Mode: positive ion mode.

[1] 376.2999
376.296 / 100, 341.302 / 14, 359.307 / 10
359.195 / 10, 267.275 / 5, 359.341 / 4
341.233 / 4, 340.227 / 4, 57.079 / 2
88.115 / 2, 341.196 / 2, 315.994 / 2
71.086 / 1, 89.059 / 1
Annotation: Fragments with one fitting formula: 89.059 C4H9O2+, 71.086 C5H11+. It comes off at 4.5 min.

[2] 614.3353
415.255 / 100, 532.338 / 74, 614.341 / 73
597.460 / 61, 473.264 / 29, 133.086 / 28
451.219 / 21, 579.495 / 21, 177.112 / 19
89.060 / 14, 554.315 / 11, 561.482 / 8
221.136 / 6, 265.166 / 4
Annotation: Losses from the precursor: C2H4O2 to 554.315. Fragments with one fitting formula: 89.060 C4H9O2+. It comes off at 2.0 min.

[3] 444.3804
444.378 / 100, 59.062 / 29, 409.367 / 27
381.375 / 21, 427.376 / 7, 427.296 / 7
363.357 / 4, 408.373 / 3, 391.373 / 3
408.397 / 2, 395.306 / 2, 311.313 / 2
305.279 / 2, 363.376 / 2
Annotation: No confident match or formula. It comes off at 3.0 min.

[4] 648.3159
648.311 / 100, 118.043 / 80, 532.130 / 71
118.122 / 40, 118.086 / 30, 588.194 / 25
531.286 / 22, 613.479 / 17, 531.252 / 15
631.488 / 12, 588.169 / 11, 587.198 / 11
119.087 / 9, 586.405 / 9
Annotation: Fragments with one fitting formula: 118.122 C6H16NO+, 118.086 C5H12NO2+. It comes off at 2.1 min.

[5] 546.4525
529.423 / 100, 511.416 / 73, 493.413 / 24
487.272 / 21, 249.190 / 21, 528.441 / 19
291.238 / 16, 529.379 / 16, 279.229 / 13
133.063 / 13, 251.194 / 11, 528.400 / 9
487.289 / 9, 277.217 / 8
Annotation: Ion formula probably C34H60NO4+. It comes off at 2.8 min.
Peaks:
- 277.217 = C18H29O2+
- 493.413 = C30H55NO4+•
- 511.416 = C34H55O3+ loss of H2O + NH3
- 528.441 = C34H58NO3+ loss of H2O
- 529.423 = C34H57O4+ loss of NH3

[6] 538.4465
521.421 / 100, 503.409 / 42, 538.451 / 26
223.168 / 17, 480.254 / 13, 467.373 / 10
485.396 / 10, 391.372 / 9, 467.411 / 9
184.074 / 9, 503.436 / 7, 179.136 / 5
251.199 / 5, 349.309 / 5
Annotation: Ion formula probably C32H60NO5+. It comes off at 3.0 min.
Peaks:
- 184.074 = C12H10NO+
- 223.168 = C14H23O2+
- 349.309 = C23H41O2+
- 467.373 = C28H51O5+ loss of C4H9N
- 467.411 = C29H55O4+ loss of C3H5NO
- 485.396 = C32H53O3+ loss of 2 H2O + NH3
- 503.409 = C32H55O4+ loss of H2O + NH3
- 521.421 = C32H57O5+ loss of NH3
- 538.451 = C32H60NO5+ (precursor)

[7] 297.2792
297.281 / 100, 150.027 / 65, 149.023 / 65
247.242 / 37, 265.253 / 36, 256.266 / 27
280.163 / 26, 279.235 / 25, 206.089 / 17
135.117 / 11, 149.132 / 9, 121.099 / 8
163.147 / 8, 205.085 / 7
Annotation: Losses from the precursor: CH4O to 265.253. It comes off at 2.5 min.

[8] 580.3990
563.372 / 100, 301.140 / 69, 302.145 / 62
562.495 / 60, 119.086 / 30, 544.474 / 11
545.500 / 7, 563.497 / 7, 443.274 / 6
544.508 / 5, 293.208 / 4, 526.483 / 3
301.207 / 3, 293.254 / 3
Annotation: Candidate ion formulas, none certain: C31H54N3O7+ (57% of fragment height). Losses from the precursor: NH3 to 563.372. Fragments with one fitting formula: 119.086 C9H11+. It comes off at 3.9 min.

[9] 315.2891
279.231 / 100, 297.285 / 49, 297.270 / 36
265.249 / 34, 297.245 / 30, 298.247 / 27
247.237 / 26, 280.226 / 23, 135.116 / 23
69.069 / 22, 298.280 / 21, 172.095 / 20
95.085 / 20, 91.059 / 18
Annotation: Fragments with one fitting formula: 95.085 C7H11+, 69.069 C5H9+. It comes off at 2.6 min.

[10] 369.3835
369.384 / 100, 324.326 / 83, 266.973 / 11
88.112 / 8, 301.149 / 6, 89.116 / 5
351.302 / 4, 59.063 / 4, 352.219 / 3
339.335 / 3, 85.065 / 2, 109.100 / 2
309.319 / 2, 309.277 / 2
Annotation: Candidate ion formulas, none certain: C23H49N2O+ (40% of fragment height). Losses from the precursor: C2H7N to 324.326. Fragments with one fitting formula: 88.112 C5H14N+. It comes off at 3.9 min.

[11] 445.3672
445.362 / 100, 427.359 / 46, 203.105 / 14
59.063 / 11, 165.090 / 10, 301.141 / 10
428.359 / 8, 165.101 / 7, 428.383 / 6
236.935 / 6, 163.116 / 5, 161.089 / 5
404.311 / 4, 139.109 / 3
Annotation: Candidate ion formulas, none certain: C29H49O3+ (30% of fragment height). Under C29H49O3+: main product ions: 427.359 C29H47O2+, 203.105 C13H15O2+, 165.090 C10H13O2+. It comes off at 3.6 min.

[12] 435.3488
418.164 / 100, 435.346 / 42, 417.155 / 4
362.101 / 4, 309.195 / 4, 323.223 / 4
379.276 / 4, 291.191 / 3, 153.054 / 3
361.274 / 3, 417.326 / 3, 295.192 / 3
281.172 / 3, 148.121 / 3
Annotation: Ion formula probably C27H47O4+. This scan alone may not settle the call. Some main peaks are unassigned, so the spectrum may be mixed. It comes off at 4.5 min.

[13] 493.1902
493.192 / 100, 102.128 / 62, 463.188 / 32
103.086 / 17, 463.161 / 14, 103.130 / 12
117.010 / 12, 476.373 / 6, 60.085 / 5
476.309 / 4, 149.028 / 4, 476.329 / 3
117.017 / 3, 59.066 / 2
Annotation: Fragments with one fitting formula: 103.086 C4H11N2O+, 102.128 C6H16N+. It comes off at 3.7 min.

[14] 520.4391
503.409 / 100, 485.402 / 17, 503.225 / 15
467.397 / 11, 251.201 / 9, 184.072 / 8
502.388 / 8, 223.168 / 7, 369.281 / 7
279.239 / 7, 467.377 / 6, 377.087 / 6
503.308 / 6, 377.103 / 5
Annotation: Candidate ion formulas, none certain: C29H62NO4S+ (41% of fragment height); C32H58NO4+ (40% of fragment height). Losses from the precursor: NH3 to 503.409, H2O + NH3 to 485.402. It comes off at 2.6 min.

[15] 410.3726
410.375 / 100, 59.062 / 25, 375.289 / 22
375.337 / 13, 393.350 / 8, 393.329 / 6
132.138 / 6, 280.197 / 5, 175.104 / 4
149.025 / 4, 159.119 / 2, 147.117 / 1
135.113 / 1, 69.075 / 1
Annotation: Losses from the precursor: H2O + NH3 to 375.337. Fragments with one fitting formula: 132.138 C7H18NO+. It comes off at 2.0 min.

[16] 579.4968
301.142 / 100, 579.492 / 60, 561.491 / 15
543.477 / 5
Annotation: Candidate ion formulas, none certain: C36H67O5+ (70% of fragment height). It comes off at 2.8 min.

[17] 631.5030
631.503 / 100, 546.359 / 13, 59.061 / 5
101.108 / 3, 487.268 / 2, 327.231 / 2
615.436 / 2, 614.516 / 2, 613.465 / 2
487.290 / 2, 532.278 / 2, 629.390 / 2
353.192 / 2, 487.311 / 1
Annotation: Fragments with one fitting formula: 101.108 C5H13N2+, 59.061 C2H7N2+. It comes off at 2.4 min.

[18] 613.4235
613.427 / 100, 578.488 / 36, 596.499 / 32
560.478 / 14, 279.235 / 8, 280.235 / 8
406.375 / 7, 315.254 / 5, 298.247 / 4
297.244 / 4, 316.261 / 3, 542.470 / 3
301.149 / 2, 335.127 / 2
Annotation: Ion formula probably C36H62KO5+. This ion alone may not settle the call. It comes off at 2.8 min.

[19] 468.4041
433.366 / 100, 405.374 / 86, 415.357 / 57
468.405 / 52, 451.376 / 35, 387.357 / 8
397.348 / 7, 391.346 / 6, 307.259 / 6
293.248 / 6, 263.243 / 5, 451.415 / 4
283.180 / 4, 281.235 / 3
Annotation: Candidate ion formulas, none certain: C28H54NO4+ (68% of fragment height). Under C28H54NO4+: peaks explained: 451.376 C28H51O4+, 433.366 C28H49O3+, 415.357 C28H47O2+, 405.374 C27H49O2+, 397.348 C28H45O+, 293.248 C19H33O2+. Losses from the precursor: NH3 to 451.376, H2O + NH3 to 433.366. It comes off at 2.6 min.

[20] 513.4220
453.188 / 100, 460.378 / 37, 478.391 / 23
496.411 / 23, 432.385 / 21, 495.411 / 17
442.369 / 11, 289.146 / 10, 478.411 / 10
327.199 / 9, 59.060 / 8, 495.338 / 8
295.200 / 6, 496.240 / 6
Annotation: Losses from the precursor: H2O to 495.411. Fragments with one fitting formula: 59.060 C2H7N2+. It comes off at 2.3 min.

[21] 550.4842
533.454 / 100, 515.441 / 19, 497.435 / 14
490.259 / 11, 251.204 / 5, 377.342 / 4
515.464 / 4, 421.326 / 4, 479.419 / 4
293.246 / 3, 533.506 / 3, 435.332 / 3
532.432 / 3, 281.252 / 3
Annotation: Candidate ion formulas, none certain: C34H64NO4+ (46% of fragment height). The first would be C34H60O4 as [M+NH4]+. Under C34H64NO4+: fragment formulas: 533.454 C34H61O4+, 497.435 C34H57O2+, 377.342 C25H45O2+. It comes off at 4.0 min.

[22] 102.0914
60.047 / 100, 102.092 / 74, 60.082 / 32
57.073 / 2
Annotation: Ion formula probably C5H12NO+. It comes off at 4.0 min.

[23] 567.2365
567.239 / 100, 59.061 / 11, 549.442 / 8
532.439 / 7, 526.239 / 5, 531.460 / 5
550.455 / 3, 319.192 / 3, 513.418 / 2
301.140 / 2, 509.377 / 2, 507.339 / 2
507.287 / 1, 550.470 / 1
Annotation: Fragments with one fitting formula: 59.061 C2H7N2+. It comes off at 2.1 min.

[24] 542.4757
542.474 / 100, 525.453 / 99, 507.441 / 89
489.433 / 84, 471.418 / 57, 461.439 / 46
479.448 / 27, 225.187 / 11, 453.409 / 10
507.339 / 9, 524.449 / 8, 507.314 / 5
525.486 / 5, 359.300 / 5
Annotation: C32H64NO5+; most likely C32H60O5 as [M+NH4]+. No structure assigned. It comes off at 3.0 min.
Peaks:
- 453.409 = C32H53O+ loss of H11NO4
- 461.439 = C31H57O2+ loss of CH7NO3
- 471.418 = C32H55O2+ loss of H9NO3
- 479.448 = C31H59O3+ loss of CH5NO2
- 489.433 = C32H57O3+ loss of 2 H2O + NH3
- 507.441 = C32H59O4+ loss of H2O + NH3
- 525.453 = C32H61O5+ loss of NH3
- 542.474 = C32H64NO5+ (precursor)

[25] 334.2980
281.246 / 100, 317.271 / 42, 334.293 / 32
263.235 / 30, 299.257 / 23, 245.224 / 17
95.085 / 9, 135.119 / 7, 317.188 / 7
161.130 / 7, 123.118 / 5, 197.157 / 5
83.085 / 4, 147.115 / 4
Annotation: [M+NH4]+ of C18H36O4; probably 9,10-Dihydroxystearic acid, CCCCCCCCC(O)C(O)CCCCCCCC(=O)O or a near isomer. Likely class: Fatty Acyls. It comes off at 2.9 min.
Peaks:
- 83.085 = C6H11+
- 95.085 = C7H11+
- 281.246 = C18H33O2+ loss of 2 H2O + NH3
- 299.257 = C18H35O3+ loss of H2O + NH3
- 317.271 = C18H37O4+ loss of NH3
- 334.293 = C18H40NO4+ (precursor)
Structure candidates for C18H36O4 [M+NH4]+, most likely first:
- 0.72 9,10-Dihydroxystearic acid, CCCCCCCCC(O)C(O)CCCCCCCC(=O)O
- 0.04 9,18-dihydroxyoctadecanoic acid, O=C(O)CCCCCCCC(O)CCCCCCCCCO
- 0.03 6,7-dihydroxyoctadecanoic acid, CCCCCCCCCCCC(O)C(O)CCCCC(=O)O
- 0.03 10,11-dihydroxy stearic acid, CCCCCCCC(O)C(O)CCCCCCCCC(=O)O
- 0.18 not listed

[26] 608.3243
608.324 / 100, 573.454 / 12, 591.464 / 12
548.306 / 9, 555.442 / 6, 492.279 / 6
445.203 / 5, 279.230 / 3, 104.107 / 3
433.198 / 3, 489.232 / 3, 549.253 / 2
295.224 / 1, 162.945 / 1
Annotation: Losses from the precursor: C3H9N to 549.253. Fragments with one fitting formula: 104.107 C5H14NO+. It comes off at 2.0 min.

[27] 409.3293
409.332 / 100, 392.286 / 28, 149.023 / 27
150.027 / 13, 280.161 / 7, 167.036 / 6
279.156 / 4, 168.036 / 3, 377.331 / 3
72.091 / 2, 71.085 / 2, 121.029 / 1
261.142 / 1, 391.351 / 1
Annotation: Ion formula probably C23H46NaO4+. This ion alone may not settle the call. It comes off at 4.0 min.

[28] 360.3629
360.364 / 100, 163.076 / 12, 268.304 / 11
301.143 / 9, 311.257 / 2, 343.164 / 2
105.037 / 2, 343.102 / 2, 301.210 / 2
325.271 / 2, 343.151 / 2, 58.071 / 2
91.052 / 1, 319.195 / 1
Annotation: Ion formula probably C25H46N+. The call may need more than this one scan. It comes off at 2.3 min.

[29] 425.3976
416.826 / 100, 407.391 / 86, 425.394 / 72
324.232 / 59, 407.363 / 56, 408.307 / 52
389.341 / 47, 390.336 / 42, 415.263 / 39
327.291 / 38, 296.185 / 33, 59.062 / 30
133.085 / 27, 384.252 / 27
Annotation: No annotation. It comes off at 3.1 min.

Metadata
Organism or sample type: Homo sapiens
Neuropathy: absent
Material: plasma
Method: reversed-phase LC-MS positive mode QTOF
Clinical group: diabetic
Data set: Metabolomics Workbench ST000743 - GNPS - Metabolomics of bariatric weight loss
